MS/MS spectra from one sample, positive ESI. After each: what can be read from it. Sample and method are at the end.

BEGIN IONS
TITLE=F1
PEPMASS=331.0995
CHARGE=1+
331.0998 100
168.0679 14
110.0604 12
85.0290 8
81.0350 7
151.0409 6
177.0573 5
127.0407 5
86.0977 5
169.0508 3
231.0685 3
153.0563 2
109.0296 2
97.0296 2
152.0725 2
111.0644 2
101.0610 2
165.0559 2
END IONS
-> Fragments with one fitting formula: 110.0604 C6H8NO+, 85.0290 C4H5O2+. tR 1.3 min.

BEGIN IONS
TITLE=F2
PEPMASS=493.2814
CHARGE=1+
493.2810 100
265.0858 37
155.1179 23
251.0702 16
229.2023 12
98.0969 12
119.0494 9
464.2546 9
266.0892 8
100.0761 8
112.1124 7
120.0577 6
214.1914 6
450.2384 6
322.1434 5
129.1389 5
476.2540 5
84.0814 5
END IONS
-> Fragment formulas: 265.0858 C17H13O3+, 251.0702 C16H11O3+, 229.2023 C11H25N4O+, 155.1179 C8H15N2O+, 119.0494 C8H7O+, 98.0969 C6H12N+. Tentatively O=C1C2c3cc(ccc3OC2c2ccc(O)cc2)C2CC(O)=NCCCN1CCCCNCCCN2 or a related isomer (C28H36N4O4, [M+H]+). (p = 0.51). tR 1.3 min.
Ranked candidates for C28H36N4O4 [M+H]+: O=C1C2c3cc(ccc3OC2c2ccc(O)cc2)C2CC(O)=NCCCN1CCCCNCCCN2 (0.35); O=C1CC2NCCCNCCCCN(CCCN1)C(=O)C=Cc1ccc(O)c(c1)Oc1ccc2cc1 (0.12); O=C1CC2NCCCNCCCCN(CCCN1)C(=O)C1c3c(cccc32)OC1c1ccc(O)cc1 (0.11); O=C1CC2NCCCCNCCCN(CCCN1)C(=O)C1c3cc2ccc3OC1c1ccc(O)cc1 (0.06); none of these (0.36)

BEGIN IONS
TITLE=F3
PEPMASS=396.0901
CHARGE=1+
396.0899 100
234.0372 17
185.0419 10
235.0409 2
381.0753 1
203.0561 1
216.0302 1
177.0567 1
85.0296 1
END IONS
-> Precursor loses C6H10O5 to 234.0372. [M+Na]+ of C15H19NO10; probably DIMBOA + O-Hex, COc1ccc2c(c1)OC(OC1OC(CO)C(O)C(O)C1O)C(=O)N2O or a near isomer. (p = 0.87). tR 1.2 min.
Ranked candidates for C15H19NO10 [M+Na]+: DIMBOA + O-Hex, COc1ccc2c(c1)OC(OC1OC(CO)C(O)C(O)C1O)C(=O)N2O (0.87); none of these (0.13)

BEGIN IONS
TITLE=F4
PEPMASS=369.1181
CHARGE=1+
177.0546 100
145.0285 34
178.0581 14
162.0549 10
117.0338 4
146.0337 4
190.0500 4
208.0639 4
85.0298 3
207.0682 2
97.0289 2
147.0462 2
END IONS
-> Tentative composition C17H21O9+. (p = 0.75). tR 1.3 min.
Ranked candidates for C17H20O9 [M+H]+: 3-O-Feruloylquinic acid, COc1cc(C=CC(=O)OC2CC(O)(C(=O)O)CC(O)C2O)ccc1O (0.16); Methyl chlorogenate, COC(=O)C1(O)CC(O)C(O)C(OC(=O)C=Cc2ccc(O)c(O)c2)C1 (0.06); none of these (0.78)

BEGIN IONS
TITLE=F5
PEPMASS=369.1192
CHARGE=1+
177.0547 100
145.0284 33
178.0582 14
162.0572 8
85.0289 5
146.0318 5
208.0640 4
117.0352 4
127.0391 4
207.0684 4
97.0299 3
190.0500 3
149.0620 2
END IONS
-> Peaks explained: 177.0547 C10H9O3+, 145.0284 C9H5O2+, 85.0289 C4H5O2+. Tentative composition C17H21O9+. (p = 0.75). tR 1.2 min.
Ranked candidates for C17H20O9 [M+H]+: 3-O-Feruloylquinic acid, COc1cc(C=CC(=O)OC2CC(O)(C(=O)O)CC(O)C2O)ccc1O (0.16); Methyl chlorogenate, COC(=O)C1(O)CC(O)C(O)C(OC(=O)C=Cc2ccc(O)c(O)c2)C1 (0.06); none of these (0.78)

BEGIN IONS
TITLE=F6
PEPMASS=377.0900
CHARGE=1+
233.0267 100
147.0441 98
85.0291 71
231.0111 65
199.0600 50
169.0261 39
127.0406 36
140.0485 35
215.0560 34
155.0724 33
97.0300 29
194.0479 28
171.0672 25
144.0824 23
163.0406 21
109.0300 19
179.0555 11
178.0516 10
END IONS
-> Fragments with one fitting formula: 171.0672 C9H7N4+, 85.0291 C4H5O2+. tR 1.2 min.

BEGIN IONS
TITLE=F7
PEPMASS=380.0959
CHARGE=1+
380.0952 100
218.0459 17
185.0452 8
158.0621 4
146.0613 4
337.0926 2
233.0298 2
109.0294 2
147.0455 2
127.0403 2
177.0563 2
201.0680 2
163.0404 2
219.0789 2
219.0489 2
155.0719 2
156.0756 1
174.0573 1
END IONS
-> Main product ions: 218.0459 C11H8NO4+, 185.0452 C8H9O5+, 146.0613 C9H8NO+. C15H19NNaO9+; most likely C15H19NO9 as [M+Na]+. No structure assigned. (p = 0.80). tR 1.3 min.
Ranked candidates for C15H19NO9 [M+Na]+: cyclo-dopa 5-O-glucoside, O=C(O)C1Cc2cc(OC3OC(CO)C(O)C(O)C3O)c(O)cc2N1 (0.15); COc1cc(C=C[N+](=O)[O-])ccc1OC1OC(CO)C(O)C(O)C1O (0.03); COc1ccc(C=C[N+](=O)[O-])cc1OC1OC(CO)C(O)C(O)C1O (0.03); none of these (0.79)

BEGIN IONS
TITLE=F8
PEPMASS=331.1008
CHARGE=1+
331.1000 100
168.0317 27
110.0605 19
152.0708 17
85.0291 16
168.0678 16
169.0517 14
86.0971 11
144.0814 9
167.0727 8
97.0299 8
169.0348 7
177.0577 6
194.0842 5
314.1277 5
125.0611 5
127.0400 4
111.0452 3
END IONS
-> Fragments with one fitting formula: 152.0708 C8H10NO2+, 110.0605 C6H8NO+, 86.0971 C5H12N+, 85.0291 C4H5O2+. tR 1.0 min.

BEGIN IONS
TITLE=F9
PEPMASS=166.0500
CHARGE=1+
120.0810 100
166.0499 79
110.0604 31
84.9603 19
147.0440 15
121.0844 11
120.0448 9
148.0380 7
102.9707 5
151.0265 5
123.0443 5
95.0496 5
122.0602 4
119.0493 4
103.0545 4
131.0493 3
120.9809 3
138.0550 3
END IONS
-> The ion is C8H8NO3+. This scan alone may not settle the call. Some main peaks are unassigned, so the spectrum may be mixed. tR 1.1 min.

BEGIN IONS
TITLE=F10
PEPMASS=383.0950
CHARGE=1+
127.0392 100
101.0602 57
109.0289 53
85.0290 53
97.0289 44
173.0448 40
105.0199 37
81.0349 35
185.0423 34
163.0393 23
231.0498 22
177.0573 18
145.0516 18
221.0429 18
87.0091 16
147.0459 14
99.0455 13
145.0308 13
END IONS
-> Precursor loses C6H10O5 to 221.0429. Fragments with one fitting formula: 127.0392 C6H7O3+, 109.0289 C6H5O2+, 101.0602 C5H9O2+, 97.0289 C5H5O2+, 85.0290 C4H5O2+. tR 1.3 min.

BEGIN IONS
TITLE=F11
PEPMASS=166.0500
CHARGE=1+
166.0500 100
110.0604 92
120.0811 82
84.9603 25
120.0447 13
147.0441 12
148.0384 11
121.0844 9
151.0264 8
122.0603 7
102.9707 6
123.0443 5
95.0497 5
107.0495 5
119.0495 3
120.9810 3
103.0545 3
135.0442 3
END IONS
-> Precursor loses CH2O2 to 120.0447. The ion is C8H8NO3+. This scan alone may not settle the call. tR 1.2 min.

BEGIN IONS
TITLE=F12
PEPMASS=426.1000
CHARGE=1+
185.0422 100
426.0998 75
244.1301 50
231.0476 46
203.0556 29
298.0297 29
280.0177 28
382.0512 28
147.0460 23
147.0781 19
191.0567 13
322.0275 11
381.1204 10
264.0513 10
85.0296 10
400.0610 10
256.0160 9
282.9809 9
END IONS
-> C16H21NNaO11+; most likely C16H21NO11 as [M+Na]+. No structure assigned. Likely class: Organooxygen compounds. This scan alone may not settle the call. (p = 0.89). tR 1.0 min.
Ranked candidates for C16H21NO11 [M+Na]+: COc1ccc2c(c1OC)OC(OC1OC(CO)C(O)C(O)C1O)C(=O)N2O (0.42); COc1ccc2c(c1)OC(O)(C1(O)C(O)OC(CO)C(O)C1O)C(=O)N2OC (0.04); COc1cc2c(cc1OC)N(O)C(=O)C(OC1OC(CO)C(O)C(O)C1O)O2 (in silico) (0.03); COc1c(CO)ccc2c1OC(OC1OC(CO)C(O)C(O)C1O)C(=O)N2O (0.03); none of these (0.48)

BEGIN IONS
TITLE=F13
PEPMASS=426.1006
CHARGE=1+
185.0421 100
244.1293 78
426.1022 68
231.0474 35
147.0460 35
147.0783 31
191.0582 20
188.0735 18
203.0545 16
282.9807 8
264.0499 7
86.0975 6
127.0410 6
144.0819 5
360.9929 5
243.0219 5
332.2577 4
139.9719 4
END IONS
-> C16H21NNaO11+; most likely C16H21NO11 as [M+Na]+. No structure assigned. This scan alone may not settle the call. (p = 0.88). tR 1.1 min.
Ranked candidates for C16H21NO11 [M+Na]+: COc1ccc2c(c1OC)OC(OC1OC(CO)C(O)C(O)C1O)C(=O)N2O (0.38); COc1ccc2c(c1)OC(O)(C1(O)C(O)OC(CO)C(O)C1O)C(=O)N2OC (0.04); COc1cc2c(cc1OC)N(O)C(=O)C(OC1OC(CO)C(O)C(O)C1O)O2 (in silico) (0.03); COc1c(CO)ccc2c1OC(OC1OC(CO)C(O)C(O)C1O)C(=O)N2O (0.03); none of these (0.52)

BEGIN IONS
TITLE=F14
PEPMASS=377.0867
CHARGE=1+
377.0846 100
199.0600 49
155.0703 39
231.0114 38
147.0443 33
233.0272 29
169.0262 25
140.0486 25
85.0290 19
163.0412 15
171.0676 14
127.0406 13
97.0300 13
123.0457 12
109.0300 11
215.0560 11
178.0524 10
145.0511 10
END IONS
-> Fragments with one fitting formula: 145.0511 C7H5N4+, 85.0290 C4H5O2+. tR 1.3 min.

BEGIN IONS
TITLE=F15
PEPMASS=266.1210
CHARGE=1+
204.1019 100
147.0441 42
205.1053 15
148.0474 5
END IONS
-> Fragment formulas: 204.1019 C12H14NO2+, 147.0441 C9H7O2+. C14H20NO2S+; most likely C14H20NO2S as [M]+. No structure assigned. (p = 0.87). tR 1.3 min.
Ranked candidates for C14H20NO2S [M]+: C[S+](C)CCCNC(=O)C=Cc1ccc(O)cc1 (in silico) (0.24); none of these (0.76)

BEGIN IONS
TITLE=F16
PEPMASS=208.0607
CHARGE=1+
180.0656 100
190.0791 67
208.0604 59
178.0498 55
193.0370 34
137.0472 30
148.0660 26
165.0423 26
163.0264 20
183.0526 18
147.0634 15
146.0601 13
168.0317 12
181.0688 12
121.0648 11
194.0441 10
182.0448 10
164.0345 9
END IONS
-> Precursor loses CO to 180.0656, CH2O to 178.0498. Tentative composition C10H10NO4+. (p = 0.63). tR 1.2 min.

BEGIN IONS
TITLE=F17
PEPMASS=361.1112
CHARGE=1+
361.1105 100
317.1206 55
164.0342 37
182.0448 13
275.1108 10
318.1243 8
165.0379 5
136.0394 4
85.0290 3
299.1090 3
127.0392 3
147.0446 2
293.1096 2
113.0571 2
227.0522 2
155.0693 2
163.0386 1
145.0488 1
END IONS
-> Precursor loses C3H2O3 to 275.1108. C13H22NaO10+; most likely C13H22O10 as [M+Na]+. No structure assigned. (p = 0.81). tR 1.0 min.
Ranked candidates for C13H22O10 [M+Na]+: CC(O)C(C)OC1OC(COC(=O)CC(=O)O)C(O)C(O)C1O (in silico) (0.14); none of these (0.86)

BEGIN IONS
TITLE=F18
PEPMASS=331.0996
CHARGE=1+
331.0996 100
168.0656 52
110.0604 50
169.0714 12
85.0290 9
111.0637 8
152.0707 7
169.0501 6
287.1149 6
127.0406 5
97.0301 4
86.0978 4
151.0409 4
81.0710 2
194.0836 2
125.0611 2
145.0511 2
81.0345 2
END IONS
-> The ion is C12H20NaO9+. This scan alone may not settle the call. tR 1.2 min.

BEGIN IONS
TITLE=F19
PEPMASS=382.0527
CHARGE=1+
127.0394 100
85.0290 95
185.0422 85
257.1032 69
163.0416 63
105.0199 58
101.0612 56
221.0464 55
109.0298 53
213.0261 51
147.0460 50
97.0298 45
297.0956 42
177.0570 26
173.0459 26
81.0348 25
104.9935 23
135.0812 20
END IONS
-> Fragments with one fitting formula: 135.0812 C9H11O+, 127.0394 C6H7O3+, 85.0290 C4H5O2+. tR 1.0 min.

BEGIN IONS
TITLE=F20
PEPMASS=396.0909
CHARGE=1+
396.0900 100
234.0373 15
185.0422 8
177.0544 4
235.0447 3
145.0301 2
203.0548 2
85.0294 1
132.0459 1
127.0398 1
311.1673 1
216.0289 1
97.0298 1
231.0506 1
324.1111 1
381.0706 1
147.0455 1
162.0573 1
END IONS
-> [M+Na]+ of C15H19NO10; probably DIMBOA + O-Hex, COc1ccc2c(c1)OC(OC1OC(CO)C(O)C(O)C1O)C(=O)N2O or a near isomer. (p = 0.84). tR 1.3 min.
Ranked candidates for C15H19NO10 [M+Na]+: DIMBOA + O-Hex, COc1ccc2c(c1)OC(OC1OC(CO)C(O)C(O)C1O)C(=O)N2O (0.84); none of these (0.16)

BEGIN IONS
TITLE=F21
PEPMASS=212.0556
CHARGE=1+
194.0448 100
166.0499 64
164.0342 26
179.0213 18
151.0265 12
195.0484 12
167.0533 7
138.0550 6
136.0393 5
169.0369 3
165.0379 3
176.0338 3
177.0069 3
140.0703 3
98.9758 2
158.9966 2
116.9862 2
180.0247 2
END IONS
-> Precursor loses H2O to 194.0448, CH2O2 to 166.0499. Fragments: 194.0448 C9H8NO4+, 166.0499 C8H8NO3+, 164.0342 C8H6NO3+, 138.0550 C7H8NO2+, 136.0393 C7H6NO2+. Likely DIMBOA, COc1ccc2c(c1)OC(O)C(=O)N2O (C9H9NO5, [M+H]+). (p = 0.79). tR 1.0 min.
Ranked candidates for C9H9NO5 [M+H]+: DIMBOA, COc1ccc2c(c1)OC(O)C(=O)N2O (0.79); none of these (0.21)

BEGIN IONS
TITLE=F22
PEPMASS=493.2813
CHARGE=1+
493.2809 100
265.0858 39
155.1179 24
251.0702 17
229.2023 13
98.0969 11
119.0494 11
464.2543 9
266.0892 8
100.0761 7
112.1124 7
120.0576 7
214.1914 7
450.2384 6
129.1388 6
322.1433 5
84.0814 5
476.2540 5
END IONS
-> Tentatively O=C1C2c3cc(ccc3OC2c2ccc(O)cc2)C2CC(O)=NCCCN1CCCCNCCCN2 or a related isomer (C28H36N4O4, [M+H]+). (p = 0.52). tR 1.1 min.
Ranked candidates for C28H36N4O4 [M+H]+: O=C1C2c3cc(ccc3OC2c2ccc(O)cc2)C2CC(O)=NCCCN1CCCCNCCCN2 (0.35); O=C1CC2NCCCNCCCCN(CCCN1)C(=O)C=Cc1ccc(O)c(c1)Oc1ccc2cc1 (0.12); O=C1CC2NCCCNCCCCN(CCCN1)C(=O)C1c3c(cccc32)OC1c1ccc(O)cc1 (0.11); O=C1CC2NCCCCNCCCN(CCCN1)C(=O)C1c3cc2ccc3OC1c1ccc(O)cc1 (0.06); none of these (0.36)

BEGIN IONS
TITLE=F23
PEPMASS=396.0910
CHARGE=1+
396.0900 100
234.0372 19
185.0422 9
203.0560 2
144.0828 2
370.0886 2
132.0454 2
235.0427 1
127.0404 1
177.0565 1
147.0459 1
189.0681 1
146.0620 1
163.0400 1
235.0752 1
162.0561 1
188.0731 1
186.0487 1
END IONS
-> Tentatively DIMBOA + O-Hex, COc1ccc2c(c1)OC(OC1OC(CO)C(O)C(O)C1O)C(=O)N2O or a related isomer (C15H19NO10, [M+Na]+). This scan alone may not settle the call. (p = 0.60). tR 1.1 min.
Ranked candidates for C15H19NO10 [M+Na]+: DIMBOA + O-Hex, COc1ccc2c(c1)OC(OC1OC(CO)C(O)C(O)C1O)C(=O)N2O (0.60); COc1ccc2c(c1)OC(O)C(=O)N2OC1OC(CO)C(O)C(O)C1O (0.03); none of these (0.37)

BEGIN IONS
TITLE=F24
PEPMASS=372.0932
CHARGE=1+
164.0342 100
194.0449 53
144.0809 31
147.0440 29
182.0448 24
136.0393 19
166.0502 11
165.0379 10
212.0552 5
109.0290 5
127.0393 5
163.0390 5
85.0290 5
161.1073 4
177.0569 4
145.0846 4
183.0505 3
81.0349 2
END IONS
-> Tentative composition C15H18NO10+. (p = 0.51). tR 1.0 min.

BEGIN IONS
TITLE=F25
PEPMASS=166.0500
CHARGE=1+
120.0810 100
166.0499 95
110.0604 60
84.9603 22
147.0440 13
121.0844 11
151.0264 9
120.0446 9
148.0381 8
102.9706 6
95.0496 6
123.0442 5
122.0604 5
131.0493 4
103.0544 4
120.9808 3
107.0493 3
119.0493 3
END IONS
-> The ion is C8H8NO3+. This scan alone may not settle the call. tR 1.2 min.

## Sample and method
Source: Zea mays
Instrument: Q-Exactive
Run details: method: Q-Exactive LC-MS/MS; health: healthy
Data set: 3D-Maize I
Tags: Maize, Metabolomics, LC-MS/MS
